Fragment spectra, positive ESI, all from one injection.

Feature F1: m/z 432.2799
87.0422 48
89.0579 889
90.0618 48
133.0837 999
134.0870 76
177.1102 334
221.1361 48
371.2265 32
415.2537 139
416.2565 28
[M+NH4]+ of C18H38O10, probably Nonaethylene glycol, OCCOCCOCCOCCOCCOCCOCCOCCOCCO. Likely class: Organooxygen compounds. RT 168 s.
Possible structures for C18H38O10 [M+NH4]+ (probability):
- Nonaethylene glycol, OCCOCCOCCOCCOCCOCCOCCOCCOCCO (0.88)
- other (0.12)
Assigned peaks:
- 221.1361 C10H21O5+ (*CCOCCOCCOCCOCCO)
- 177.1102 C8H17O4+ (*CCOCCOCCOCCO)
- 133.0837 C6H13O3+ (*CCOCCOCCO)
- 89.0579 C4H9O2+ (*CCOCCO)
- 87.0422 C4H7O2+

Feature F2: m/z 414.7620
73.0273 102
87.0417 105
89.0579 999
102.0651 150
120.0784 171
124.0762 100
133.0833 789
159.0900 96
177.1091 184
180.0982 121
Low-mass fragments fit 89.0579 C4H9O2+, 87.0417 C4H7O2+, 73.0273 C3H5O2+. Possible markers: 89.0579 (polyethylene glycol unit). RT 200 s.

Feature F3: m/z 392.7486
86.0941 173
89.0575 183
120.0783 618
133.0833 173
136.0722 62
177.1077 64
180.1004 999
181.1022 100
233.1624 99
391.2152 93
Low-mass fragments fit 89.0575 C4H9O2+, 86.0941 C5H12N+. Possible markers: 89.0575 (polyethylene glycol unit), 86.0941 (leucine or isoleucine immonium). RT 201 s.

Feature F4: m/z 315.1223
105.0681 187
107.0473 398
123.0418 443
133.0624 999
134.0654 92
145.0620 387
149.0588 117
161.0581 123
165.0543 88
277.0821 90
[M+H]+ of C18H18O5; a weak lead is 6-Hydroxyenterolactone, O=C1OCC(Cc2cccc(O)c2)C1Cc1cc(O)ccc1O or something close to it. Likely class: Furanoid lignans. RT 207 s.
Possible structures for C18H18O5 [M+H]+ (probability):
- 5-Hydroxyenterolactone, O=C1OCC(Cc2cccc(O)c2)C1Cc1cc(O)cc(O)c1 (0.26)
- 4'-Hydroxyenterolactone, O=C1OCC(Cc2ccc(O)c(O)c2)C1Cc1cccc(O)c1 (0.10)
- 4-Hydroxyenterolactone, O=C1OCC(Cc2cccc(O)c2)C1Cc1ccc(O)c(O)c1 (0.08)
- 6'-Hydroxyenterolactone, O=C1OCC(Cc2cc(O)ccc2O)C1Cc1cccc(O)c1 (0.04)
- 6-Hydroxyenterolactone, O=C1OCC(Cc2cccc(O)c2)C1Cc1cc(O)ccc1O (0.04)
- other (0.48)
Assigned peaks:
- 165.0543 C9H9O3+
- 161.0581 C10H9O2+
- 149.0588 C9H9O2+
- 145.0620 C10H9O+
- 133.0624 C9H9O+
- 123.0418 C7H7O2+
- 107.0473 C7H7O+
- 105.0681 C8H9+

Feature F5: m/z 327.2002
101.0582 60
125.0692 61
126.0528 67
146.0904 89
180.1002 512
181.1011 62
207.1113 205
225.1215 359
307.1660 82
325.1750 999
Ion formula probably C14H31O8+. This scan alone may not settle the call. Much of the strong signal is not assigned to this ion. RT 157 s.

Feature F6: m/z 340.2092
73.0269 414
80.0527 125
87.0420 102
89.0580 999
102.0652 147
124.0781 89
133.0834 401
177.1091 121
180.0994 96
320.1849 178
Formula candidates: C18H30NO5+ 0.48. Low-mass fragments fit 89.0580 C4H9O2+, 87.0420 C4H7O2+, 73.0269 C3H5O2+. Possible markers: 89.0580 (polyethylene glycol unit). RT 193 s.

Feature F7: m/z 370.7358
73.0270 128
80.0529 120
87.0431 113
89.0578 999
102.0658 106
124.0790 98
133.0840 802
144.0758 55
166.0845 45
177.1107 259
Low-mass fragments fit 89.0578 C4H9O2+, 87.0431 C4H7O2+, 73.0270 C3H5O2+. Possible markers: 89.0578 (polyethylene glycol unit). RT 195 s.

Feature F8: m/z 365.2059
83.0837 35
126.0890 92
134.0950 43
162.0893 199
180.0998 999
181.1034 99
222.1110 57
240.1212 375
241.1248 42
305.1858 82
Formula candidates: C19H29N2O5+ 0.22. RT 221 s.

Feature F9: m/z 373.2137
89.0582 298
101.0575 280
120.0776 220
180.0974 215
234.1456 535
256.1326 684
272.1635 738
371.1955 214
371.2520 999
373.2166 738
Low-mass fragments fit 89.0582 C4H9O2+. Possible markers: 89.0582 (polyethylene glycol unit). RT 205 s.

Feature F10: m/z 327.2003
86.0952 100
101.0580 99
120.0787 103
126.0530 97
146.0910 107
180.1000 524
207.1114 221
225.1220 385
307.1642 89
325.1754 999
Ion formula probably C14H31O8+. This scan alone may not settle the call. Much of the strong signal is not assigned to this ion. RT 158 s.

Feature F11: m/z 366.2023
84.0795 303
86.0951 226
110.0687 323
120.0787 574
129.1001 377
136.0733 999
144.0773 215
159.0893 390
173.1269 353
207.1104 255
C18H28N3O5+; most likely C18H27N3O5 as [M+H]+. No structure assigned. RT 158 s.
Possible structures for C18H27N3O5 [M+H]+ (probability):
- Tyr-Ala-Ile, CCC(C)C(NC(=O)C(C)NC(=O)C(N)Cc1ccc(O)cc1)C(=O)O (0.23)
- Tyr-Ala-Leu, CC(C)CC(NC(=O)C(C)NC(=O)C(N)Cc1ccc(O)cc1)C(=O)O (0.08)
- Tyr-Ile-Ala, CCC(C)C(NC(=O)C(N)Cc1ccc(O)cc1)C(=O)NC(C)C(=O)O (0.05)
- Ala-Tyr-Leu, CC(C)CC(NC(=O)C(Cc1ccc(O)cc1)NC(=O)C(C)N)C(=O)O (0.04)
- Ala-Tyr-Ile, CCC(C)C(NC(=O)C(Cc1ccc(O)cc1)NC(=O)C(C)N)C(=O)O (0.04)
- other (0.56)
Assigned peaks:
- 207.1104 C11H15N2O2+
- 173.1269 C8H17N2O2+
- 159.0893 C10H11N2+
- 136.0733 C8H10NO+
- 129.1001 C6H13N2O+
- 110.0687 C5H8N3+
- 86.0951 C5H12N+
- 84.0795 C5H10N+

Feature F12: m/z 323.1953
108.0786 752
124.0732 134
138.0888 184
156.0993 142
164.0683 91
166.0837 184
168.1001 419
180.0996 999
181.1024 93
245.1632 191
Ion formula probably C17H27N2O4+. RT 200 s.
Assigned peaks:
- 245.1632 C15H21N2O+
- 180.0996 C10H14NO2+
- 168.1001 C9H14NO2+
- 166.0837 C9H12NO2+
- 164.0683 C9H10NO2+
- 156.0993 C8H14NO2+
- 138.0888 C8H12NO+
- 124.0732 C7H10NO+
- 108.0786 C7H10N+

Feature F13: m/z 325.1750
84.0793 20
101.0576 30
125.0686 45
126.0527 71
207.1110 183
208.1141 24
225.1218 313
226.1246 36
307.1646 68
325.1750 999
Ion formula probably C16H25N2O5+. This scan alone may not settle the call. RT 153 s.
Assigned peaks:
- 325.1750 C16H25N2O5+ (precursor)
- 307.1646 C16H23N2O4+
- 225.1218 C11H17N2O3+
- 207.1110 C11H15N2O2+
- 126.0527 C6H8NO2+
- 125.0686 C6H9N2O+
- 101.0576 C5H9O2+
- 84.0793 C5H10N+

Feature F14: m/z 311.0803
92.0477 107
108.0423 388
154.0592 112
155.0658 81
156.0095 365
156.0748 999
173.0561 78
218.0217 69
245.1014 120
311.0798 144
[M+H]+ of C12H14N4O4S, probably Sulfadimethoxine, COc1cc(NS(=O)(=O)c2ccc(N)cc2)nc(OC)n1. Likely class: Benzene and substituted derivatives. RT 209 s.
Possible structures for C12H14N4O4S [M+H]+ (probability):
- Sulfadimethoxine, COc1cc(NS(=O)(=O)c2ccc(N)cc2)nc(OC)n1 (0.79)
- sulphamoprine, COc1cc(OC)nc(NS(=O)(=O)c2ccc(N)cc2)n1 (0.09)
- Sulfadoxine, COc1ncnc(NS(=O)(=O)c2ccc(N)cc2)c1OC (0.05)
- other (0.07)
Assigned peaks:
- 311.0798 C12H15N4O4S+ (precursor)
- 245.1014 C12H13N4O2+
- 218.0217 C6H8N3O4S+ (*S(=O)(=O)Nc1cc(OC)nc(OC)n1)
- 156.0748 C6H10N3O2+ (*Nc1cc(OC)nc(OC)n1)
- 156.0095 C6H6NO2S+ (*S(=O)(=O)c1ccc(N)cc1)
- 154.0592 C6H8N3O2+ (*Nc1cc(OC)nc(OC)n1)
- 108.0423 C6H6NO+
- 92.0477 C6H6N+ (*c1ccc(N)cc1)

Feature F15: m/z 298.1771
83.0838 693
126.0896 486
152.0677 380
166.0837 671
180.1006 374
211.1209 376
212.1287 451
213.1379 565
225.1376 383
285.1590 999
Low-mass fragments fit 83.0838 C6H11+. RT 219 s.

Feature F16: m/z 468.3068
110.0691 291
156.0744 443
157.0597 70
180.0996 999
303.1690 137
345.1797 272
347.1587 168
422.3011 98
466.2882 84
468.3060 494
Ion formula probably C24H42N3O6+. RT 215 s.
Assigned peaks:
- 468.3060 C24H42N3O6+ (precursor)
- 422.3011 C23H40N3O4+
- 180.0996 C10H14NO2+
- 157.0597 C6H9N2O3+
- 156.0744 C6H10N3O2+
- 110.0691 C5H8N3+

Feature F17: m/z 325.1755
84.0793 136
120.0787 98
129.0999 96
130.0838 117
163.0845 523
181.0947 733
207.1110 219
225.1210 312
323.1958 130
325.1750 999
Formula candidates: C16H25N2O5+ 0.60. The first would be C16H24N2O5 as [M+H]+. If C16H25N2O5+: fragment formulas: 225.1210 C11H17N2O3+, 207.1110 C11H15N2O2+, 181.0947 C9H13N2O2+, 163.0845 C9H11N2O+, 130.0838 C6H12NO2+, 129.0999 C6H13N2O+, 84.0793 C5H10N+. RT 164 s.

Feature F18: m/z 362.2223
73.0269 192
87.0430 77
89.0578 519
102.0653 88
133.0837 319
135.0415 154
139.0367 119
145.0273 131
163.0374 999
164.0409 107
Low-mass fragments fit 89.0578 C4H9O2+, 87.0430 C4H7O2+, 73.0269 C3H5O2+. Possible markers: 89.0578 (polyethylene glycol unit). RT 196 s.

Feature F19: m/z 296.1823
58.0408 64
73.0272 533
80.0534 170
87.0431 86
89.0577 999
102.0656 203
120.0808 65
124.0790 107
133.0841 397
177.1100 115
Formula candidates: C16H26NO4+ 0.52. The first would be C16H25NO4 as [M+H]+. If C16H26NO4+: main product ions: 87.0431 C4H7O2+, 73.0272 C3H5O2+. RT 186 s.

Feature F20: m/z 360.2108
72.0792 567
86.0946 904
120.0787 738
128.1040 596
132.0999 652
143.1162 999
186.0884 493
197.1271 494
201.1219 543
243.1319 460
C16H30N3O6+; most likely C16H29N3O6 as [M+H]+. No structure assigned. RT 155 s.
Assigned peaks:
- 243.1319 C11H19N2O4+
- 201.1219 C9H17N2O3+
- 197.1271 C10H17N2O2+
- 186.0884 C12H12NO+
- 143.1162 C7H15N2O+
- 132.0999 C6H14NO2+
- 128.1040 C7H14NO+
- 86.0946 C5H12N+
- 72.0792 C4H10N+

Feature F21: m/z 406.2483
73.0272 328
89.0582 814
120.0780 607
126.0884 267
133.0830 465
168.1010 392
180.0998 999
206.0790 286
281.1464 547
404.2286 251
Low-mass fragments fit 89.0582 C4H9O2+, 73.0272 C3H5O2+. Possible markers: 89.0582 (polyethylene glycol unit). RT 202 s.

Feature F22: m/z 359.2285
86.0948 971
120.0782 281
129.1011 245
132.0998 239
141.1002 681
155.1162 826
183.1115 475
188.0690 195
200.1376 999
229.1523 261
[M+H]+ of C16H30N4O5; a weak lead is Asn-Ile-Leu, CCC(C)C(NC(=O)C(N)CC(N)=O)C(=O)NC(CC(C)C)C(=O)O or something close to it. Likely class: Polypeptides. RT 165 s.
Assigned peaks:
- 229.1523 C11H21N2O3+
- 200.1376 C9H18N3O2+
- 188.0690 C11H10NO2+
- 183.1115 C9H15N2O2+
- 155.1162 C8H15N2O+
- 141.1002 C7H13N2O+
- 132.0998 C6H14NO2+
- 129.1011 C6H13N2O+
- 86.0948 C5H12N+

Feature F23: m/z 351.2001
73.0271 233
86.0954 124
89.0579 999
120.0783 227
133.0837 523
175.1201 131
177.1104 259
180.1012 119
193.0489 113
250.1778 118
Low-mass fragments fit 89.0579 C4H9O2+, 86.0954 C5H12N+, 73.0271 C3H5O2+. Possible markers: 89.0579 (polyethylene glycol unit). RT 193 s.

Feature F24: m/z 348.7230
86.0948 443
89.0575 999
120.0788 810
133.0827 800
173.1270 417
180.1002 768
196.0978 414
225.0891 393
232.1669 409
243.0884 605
Low-mass fragments fit 89.0575 C4H9O2+, 86.0948 C5H12N+. Possible markers: 89.0575 (polyethylene glycol unit), 86.0948 (leucine or isoleucine immonium). RT 195 s.

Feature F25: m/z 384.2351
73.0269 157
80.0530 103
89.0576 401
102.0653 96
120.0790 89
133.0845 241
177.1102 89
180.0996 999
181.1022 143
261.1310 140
Low-mass fragments fit 89.0576 C4H9O2+, 73.0269 C3H5O2+. Possible markers: 89.0576 (polyethylene glycol unit). RT 199 s.

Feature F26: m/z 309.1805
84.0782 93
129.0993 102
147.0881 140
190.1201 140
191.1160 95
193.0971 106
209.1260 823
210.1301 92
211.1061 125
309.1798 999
Ion formula probably C16H25N2O4+. RT 152 s.
Assigned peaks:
- 309.1798 C16H25N2O4+ (precursor)
- 211.1061 C10H15N2O3+
- 209.1260 C11H17N2O2+
- 193.0971 C15H13+
- 191.1160 C11H15N2O+
- 190.1201 C12H16NO+
- 129.0993 C6H13N2O+

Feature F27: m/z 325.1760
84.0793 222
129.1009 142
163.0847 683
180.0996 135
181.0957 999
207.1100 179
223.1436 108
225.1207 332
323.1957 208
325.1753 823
Formula candidates: C16H25N2O5+ 0.49. Low-mass fragments fit 84.0793 C5H10N+. Possible markers: 84.0793 (lysine or pipecolate immonium). RT 166 s.

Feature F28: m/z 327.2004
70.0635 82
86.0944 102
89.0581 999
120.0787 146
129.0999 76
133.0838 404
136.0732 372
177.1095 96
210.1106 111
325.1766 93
[M+H]+ of C14H30O8, probably heptaethylene glycol, OCCOCCOCCOCCOCCOCCOCCO. This scan alone may not settle the call. RT 150 s.
Possible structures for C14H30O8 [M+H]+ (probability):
- heptaethylene glycol, OCCOCCOCCOCCOCCOCCOCCO (0.87)
- other (0.13)
Assigned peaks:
- 177.1095 C8H17O4+ (*CCOCCOCCOCCO)
- 133.0838 C6H13O3+ (*CCOCCOCCO)
- 89.0581 C4H9O2+ (*CCOCCO)

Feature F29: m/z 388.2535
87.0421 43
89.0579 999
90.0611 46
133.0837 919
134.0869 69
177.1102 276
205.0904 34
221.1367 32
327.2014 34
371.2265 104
[M+NH4]+ of C16H34O9, probably Octaethylene glycol, OCCOCCOCCOCCOCCOCCOCCOCCO. Likely class: Organooxygen compounds. RT 160 s.
Possible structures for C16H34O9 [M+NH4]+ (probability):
- Octaethylene glycol, OCCOCCOCCOCCOCCOCCOCCOCCO (0.89)
- other (0.11)
Assigned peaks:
- 371.2265 C16H35O9+
- 177.1102 C8H17O4+ (*CCOCCOCCOCCO)
- 133.0837 C6H13O3+ (*CCOCCOCCO)
- 89.0579 C4H9O2+ (*CCOCCO)
- 87.0421 C4H7O2+

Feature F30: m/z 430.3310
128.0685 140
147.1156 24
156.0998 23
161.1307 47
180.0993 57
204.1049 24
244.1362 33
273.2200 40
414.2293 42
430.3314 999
Ion formula probably C27H44NO3+. RT 219 s.
Assigned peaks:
- 430.3314 C27H44NO3+ (precursor)
- 273.2200 C19H29O+
- 180.0993 C10H14NO2+
- 161.1307 C12H17+
- 156.0998 C8H14NO2+
- 147.1156 C11H15+
- 128.0685 C6H10NO2+

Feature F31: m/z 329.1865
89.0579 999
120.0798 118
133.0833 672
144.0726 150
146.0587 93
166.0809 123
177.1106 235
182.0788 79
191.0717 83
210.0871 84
Low-mass fragments fit 89.0579 C4H9O2+. Possible markers: 89.0579 (polyethylene glycol unit). RT 190 s.

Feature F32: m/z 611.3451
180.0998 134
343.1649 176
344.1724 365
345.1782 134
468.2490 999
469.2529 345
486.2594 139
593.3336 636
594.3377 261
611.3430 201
Formula candidates: C38H47N2O5+ 0.28. Precursor loses H2O to 593.3336. RT 212 s.

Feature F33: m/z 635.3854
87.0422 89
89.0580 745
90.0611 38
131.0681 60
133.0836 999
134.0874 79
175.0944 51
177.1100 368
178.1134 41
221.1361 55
[M+H]+ of C28H58O15, probably HO-PEG14-OH, OCCOCCOCCOCCOCCOCCOCCOCCOCCOCCOCCOCCOCCOCCO. Likely class: Organooxygen compounds. RT 189 s.
Possible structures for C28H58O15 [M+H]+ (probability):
- HO-PEG14-OH, OCCOCCOCCOCCOCCOCCOCCOCCOCCOCCOCCOCCOCCOCCO (0.82)
- other (0.18)
Assigned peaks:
- 221.1361 C10H21O5+ (*CCOCCOCCOCCOCCO)
- 177.1100 C8H17O4+ (*CCOCCOCCOCCO)
- 175.0944 C8H15O4+
- 133.0836 C6H13O3+ (*CCOCCOCCO)
- 131.0681 C6H11O3+
- 89.0580 C4H9O2+ (*CCOCCO)
- 87.0422 C4H7O2+

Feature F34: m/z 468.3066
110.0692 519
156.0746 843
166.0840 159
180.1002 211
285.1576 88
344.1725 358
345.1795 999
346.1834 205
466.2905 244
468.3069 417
Ion formula probably C24H42N3O6+. This scan alone may not settle the call. RT 207 s.

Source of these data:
Sample origin: Homo sapiens
MS platform: maXis
Preparation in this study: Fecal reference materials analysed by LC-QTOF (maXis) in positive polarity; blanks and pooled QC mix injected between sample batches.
Study design: NIST research grade test materials of homogenized human fecal material from vegan and omnivore donors, in lyophilized and aqueous forms, were analysed by LC-MS in positive mode. Each sample was run in triplicate injections alongside blanks and pooled QC mixes.
Material: homogenized human fecal material
Method: positive polarity, maXis Q-TOF
Dataset: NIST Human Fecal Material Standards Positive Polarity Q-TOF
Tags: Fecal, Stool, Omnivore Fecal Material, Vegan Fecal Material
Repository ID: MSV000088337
